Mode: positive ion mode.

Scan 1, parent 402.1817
- >50%: 257.1078 300.1500 344.1408 [C18H19FN3O3+]
- 15-50%: 229.0788 285.1279 [C18H18FO2+] 301.1542 402.1841 [C21H25FN3O4+ (precursor)]
- <15%: 202.0619 258.1134 272.1157 286.1009 286.1266 302.1574 345.1443 346.1517 384.1723 [C21H23FN3O3+]
ID: Ion C21H25FN3O4+, likely [M+H]+ of C21H24FN3O4; structure open. Class: Quinolines and derivatives. Elutes at 3.2 min.
Structure candidates for C21H24FN3O4 [M+H]+, most likely first: CC(=O)CCN1CCN(c2cc3c(cc2F)c(=O)c(C(=O)O)cn3C2CC2)CC1, p=0.46; other, p=0.54

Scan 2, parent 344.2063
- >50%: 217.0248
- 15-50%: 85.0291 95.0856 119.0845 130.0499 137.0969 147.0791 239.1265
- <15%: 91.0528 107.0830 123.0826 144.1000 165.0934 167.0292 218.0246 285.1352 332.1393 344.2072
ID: Composition C17H30NO6+; not identified further. This scan alone may not settle the call. Elutes at 3.2 min.

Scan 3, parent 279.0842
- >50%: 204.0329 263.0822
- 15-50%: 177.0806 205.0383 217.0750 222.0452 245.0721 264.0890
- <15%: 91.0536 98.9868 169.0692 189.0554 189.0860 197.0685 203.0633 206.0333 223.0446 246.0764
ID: Ion formula probably C13H12N4NaO2+. This ion alone may not settle the call. Some main peaks are unassigned, so the spectrum may be mixed. Elutes at 3.3 min.

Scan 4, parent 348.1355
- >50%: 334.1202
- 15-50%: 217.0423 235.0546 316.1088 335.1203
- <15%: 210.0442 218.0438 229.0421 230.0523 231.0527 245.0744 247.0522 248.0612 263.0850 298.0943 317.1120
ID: Ranked ion formulas (unconfirmed): C18H23NO4P+ (67% of fragment height). Top candidate: [M+H]+ of C18H22NO4P. Under C18H23NO4P+: fragments: 334.1202 C17H21NO4P+, 316.1088 C17H19NO3P+. Precursor loses CH4O to 316.1088. Elutes at 3.4 min.

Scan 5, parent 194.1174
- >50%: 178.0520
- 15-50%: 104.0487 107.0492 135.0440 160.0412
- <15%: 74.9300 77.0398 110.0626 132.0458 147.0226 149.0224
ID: Ion C11H16NO2+, likely [M+H]+ of C11H15NO2; structure open. Some main peaks are unassigned, so the spectrum may be mixed. Elutes at 3.6 min.

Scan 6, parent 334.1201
- >50%: 332.1401 334.1198 [C16H17FN3O4+ (precursor)]
- 15-50%: 217.0415 [C11H6FN2O2+] 230.0518 231.0572 [C12H8FN2O2+] 314.1312 316.1098 [C16H15FN3O3+]
- <15%: 204.0723 205.0779 [C11H10FN2O+] 217.0810 218.0462 232.0574 235.0517 245.0731 [C13H10FN2O2+] 245.1099 [C14H14FN2O+] 249.0646 288.1484 315.1322
ID: Ion C16H17FN3O4+, likely [M+H]+ of C16H16FN3O4; structure open. This scan alone may not settle the call. Elutes at 3.6 min.
Structure candidates for C16H16FN3O4 [M+H]+, most likely first: CCn1cc(C(=O)O)c(=O)c2cc(F)c(N3CCNC(=O)C3)cc21, p=0.21; O=CNCCNc1cc2c(cc1F)c(=O)c(C(=O)O)cn2C1CC1 (in silico), p=0.08; other, p=0.71

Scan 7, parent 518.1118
- >50%: 324.0702 [C18H12ClFN3+]
- 15-50%: 203.0379 325.0722 326.0666 342.0803 [C18H14ClFN3O+]
- <15%: 205.0351 [C7H9O7+] 297.0598 [C17H11ClFN2+] 327.0719 343.0825 344.0796 518.1146 [C24H22ClFN3O7+ (precursor)]
ID: Tentatively 1-hydroxymidazolam beta-glucuronide, O=C(O)C1OC(OCc2ncc3n2-c2ccc(Cl)cc2C(c2ccccc2F)=NC3)C(O)C(O)C1O or a related isomer (C24H21ClFN3O7, [M+H]+). Class: Benzodiazepines. Elutes at 3.6 min.
Structure candidates for C24H21ClFN3O7 [M+H]+, most likely first: 1-hydroxymidazolam beta-glucuronide, O=C(O)C1OC(OCc2ncc3n2-c2ccc(Cl)cc2C(c2ccccc2F)=NC3)C(O)C(O)C1O, p=0.67; 4-hydroxymidazolam beta-glucuronide, Cc1ncc2n1-c1ccc(Cl)cc1C(c1ccccc1F)=NC2OC1OC(C(=O)O)C(O)C(O)C1O, p=0.05; other, p=0.28

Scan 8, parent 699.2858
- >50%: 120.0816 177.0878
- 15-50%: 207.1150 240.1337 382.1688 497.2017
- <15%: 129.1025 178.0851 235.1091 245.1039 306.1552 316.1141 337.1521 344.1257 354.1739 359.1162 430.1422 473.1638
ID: By mass alone: 129.1025 C6H13N2O+, 120.0816 C8H10N+. Often a marker: 120.0816 (phenylalanine immonium); isomers are possible. Elutes at 3.7 min.

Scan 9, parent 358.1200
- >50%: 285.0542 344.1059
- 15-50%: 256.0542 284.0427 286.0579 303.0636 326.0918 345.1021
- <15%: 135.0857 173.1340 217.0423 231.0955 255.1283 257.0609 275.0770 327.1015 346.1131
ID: Ranked ion formulas (unconfirmed): C16H19F3N3OS+ (78% of fragment height). Elutes at 3.7 min.

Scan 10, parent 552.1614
- >50%: 376.1301 [C18H19FN3O5+]
- 15-50%: 377.1352
- <15%: 332.1399 358.1209 [C18H17FN3O4+]
ID: Ion formula probably C24H27FN3O11+. Elutes at 3.7 min.

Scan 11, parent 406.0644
- >50%: 286.0272
- 15-50%: 253.9928 [C10H5FNO4S+] 258.0320 304.0360
- <15%: 118.0667 [C5H9FNO+] 137.0598 [C8H9O2+] 155.0845 189.0401 190.0482 192.0652 222.0233 223.0240 [C8H9F2O3S+] 247.0753 274.1452 287.0359 337.1984 388.0609 403.2298
ID: Tentatively Pantoprazole, COc1ccnc(CS(=O)c2nc3cc(OC(F)F)ccc3[nH]2)c1OC (C16H15F2N3O4S, [M+Na]+). This ion alone may not settle the call. Elutes at 3.8 min.

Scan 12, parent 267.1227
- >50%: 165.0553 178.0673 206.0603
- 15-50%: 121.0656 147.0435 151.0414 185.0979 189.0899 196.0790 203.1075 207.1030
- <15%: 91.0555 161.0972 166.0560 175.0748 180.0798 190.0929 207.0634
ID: Ion formula probably C14H19O5+. Elutes at 3.9 min.

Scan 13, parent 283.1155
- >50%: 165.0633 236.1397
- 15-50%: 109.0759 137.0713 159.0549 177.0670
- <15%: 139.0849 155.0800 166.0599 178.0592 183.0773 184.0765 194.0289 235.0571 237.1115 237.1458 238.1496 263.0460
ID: Ion formula probably C12H20NaO6+. This ion alone may not settle the call. Some main peaks are unassigned, so the spectrum may be mixed. Elutes at 3.9 min.

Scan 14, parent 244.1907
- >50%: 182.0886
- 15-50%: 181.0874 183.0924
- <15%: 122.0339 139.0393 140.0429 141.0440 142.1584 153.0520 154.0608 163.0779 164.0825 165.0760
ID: No annotation. Elutes at 4.6 min.

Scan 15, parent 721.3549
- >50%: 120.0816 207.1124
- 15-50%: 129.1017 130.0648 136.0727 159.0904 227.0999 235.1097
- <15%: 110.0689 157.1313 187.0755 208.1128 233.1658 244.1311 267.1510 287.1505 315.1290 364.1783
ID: By mass alone: 130.0648 C9H8N+, 120.0816 C8H10N+. Often a marker: 130.0648 (indole methylene), 120.0816 (phenylalanine immonium); isomers are possible. Elutes at 5.0 min.

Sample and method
Organism: Homo sapiens
Mass spectrometer: maXis
Material: plasma
Dataset: S aureus infection biomarkers
